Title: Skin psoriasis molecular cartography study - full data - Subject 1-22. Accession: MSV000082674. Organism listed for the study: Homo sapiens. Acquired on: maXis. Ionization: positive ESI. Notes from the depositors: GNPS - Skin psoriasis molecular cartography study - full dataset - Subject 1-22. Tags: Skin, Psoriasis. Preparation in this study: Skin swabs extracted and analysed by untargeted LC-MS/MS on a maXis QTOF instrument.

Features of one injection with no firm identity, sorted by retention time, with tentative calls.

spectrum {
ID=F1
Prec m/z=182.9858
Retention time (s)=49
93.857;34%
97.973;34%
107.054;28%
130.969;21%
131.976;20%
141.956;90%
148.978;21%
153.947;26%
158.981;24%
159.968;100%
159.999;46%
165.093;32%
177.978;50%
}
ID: Reads as inorganic or metal-containing ion. A better scan would help confirm this. Estimated probability 0.70.

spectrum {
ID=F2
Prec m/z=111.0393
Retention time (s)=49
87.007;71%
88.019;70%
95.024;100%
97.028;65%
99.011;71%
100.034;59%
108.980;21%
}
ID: No annotation.

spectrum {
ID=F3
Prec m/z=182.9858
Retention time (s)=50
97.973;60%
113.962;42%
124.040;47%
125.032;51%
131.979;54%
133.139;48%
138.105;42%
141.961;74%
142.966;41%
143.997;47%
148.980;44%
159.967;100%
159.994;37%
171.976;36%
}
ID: Reads as inorganic or metal-containing ion. A better scan would help confirm this. Estimated probability 0.77.

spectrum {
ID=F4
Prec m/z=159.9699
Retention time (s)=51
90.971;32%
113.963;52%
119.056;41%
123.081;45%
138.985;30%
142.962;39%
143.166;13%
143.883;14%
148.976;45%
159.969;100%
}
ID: Ion formula probably C4H2NO4S+. A better scan would help confirm this. Some main peaks are unassigned, so the spectrum may be mixed.

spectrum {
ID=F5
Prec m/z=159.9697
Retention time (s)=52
97.971;57%
98.971;36%
113.964;100% "C3NO2S+ (CH2O2 lost)"
119.047;46%
141.960;79% "C4NO3S+ (H2O lost)"
159.971;81% "C4H2NO4S+ (precursor)"
}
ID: Ion formula probably C4H2NO4S+. Estimated probability 0.89.

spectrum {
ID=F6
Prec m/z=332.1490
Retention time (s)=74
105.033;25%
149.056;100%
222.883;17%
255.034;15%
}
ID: Ion formula C18H22NO5+; adduct and structure open. Some main peaks are unassigned, so the spectrum may be mixed.

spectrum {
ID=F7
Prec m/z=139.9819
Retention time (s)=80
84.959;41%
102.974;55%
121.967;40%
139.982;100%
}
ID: Reads as inorganic or metal-containing ion. A better scan would help confirm this. Estimated probability 0.64.

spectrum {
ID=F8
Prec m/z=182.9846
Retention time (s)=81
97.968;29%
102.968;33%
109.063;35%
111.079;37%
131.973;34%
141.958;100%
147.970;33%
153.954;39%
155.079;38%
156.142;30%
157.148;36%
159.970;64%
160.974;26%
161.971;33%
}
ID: Reads as inorganic or metal-containing ion. A better scan would help confirm this. Estimated probability 0.77.

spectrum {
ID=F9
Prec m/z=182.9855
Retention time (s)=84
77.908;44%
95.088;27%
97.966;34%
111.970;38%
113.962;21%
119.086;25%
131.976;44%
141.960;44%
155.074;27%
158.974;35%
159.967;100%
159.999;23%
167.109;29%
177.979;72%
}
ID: Reads as inorganic or metal-containing ion. A better scan would help confirm this. Estimated probability 0.74.

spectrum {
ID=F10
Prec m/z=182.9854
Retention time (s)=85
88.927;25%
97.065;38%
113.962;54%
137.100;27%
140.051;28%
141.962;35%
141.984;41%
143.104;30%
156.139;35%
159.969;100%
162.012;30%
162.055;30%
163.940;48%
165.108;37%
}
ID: Reads as inorganic or metal-containing ion. A better scan would help confirm this. Estimated probability 0.74.

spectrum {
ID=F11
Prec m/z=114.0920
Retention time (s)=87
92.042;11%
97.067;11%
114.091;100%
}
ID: Ion formula C6H12NO+; adduct and structure open. A better scan would help confirm this.

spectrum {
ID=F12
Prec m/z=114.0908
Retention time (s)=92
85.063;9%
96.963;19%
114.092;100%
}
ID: Ion formula C6H12NO+; adduct and structure open. A better scan would help confirm this.

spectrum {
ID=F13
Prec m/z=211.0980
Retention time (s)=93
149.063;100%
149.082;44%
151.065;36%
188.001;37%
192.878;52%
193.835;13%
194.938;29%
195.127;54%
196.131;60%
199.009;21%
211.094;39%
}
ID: Ion formula probably C11H15O4+. A better scan would help confirm this. Some main peaks are unassigned, so the spectrum may be mixed.

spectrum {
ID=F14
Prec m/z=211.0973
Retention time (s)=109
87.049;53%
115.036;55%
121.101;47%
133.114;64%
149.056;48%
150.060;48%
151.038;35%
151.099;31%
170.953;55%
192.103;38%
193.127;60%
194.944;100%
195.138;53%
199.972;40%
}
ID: Ion formula probably C11H15O4+. A better scan would help confirm this. Some main peaks are unassigned, so the spectrum may be mixed.

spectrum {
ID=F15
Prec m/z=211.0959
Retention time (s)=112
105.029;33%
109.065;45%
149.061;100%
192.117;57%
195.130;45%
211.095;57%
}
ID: Ion formula probably C11H15O4+. A better scan would help confirm this.
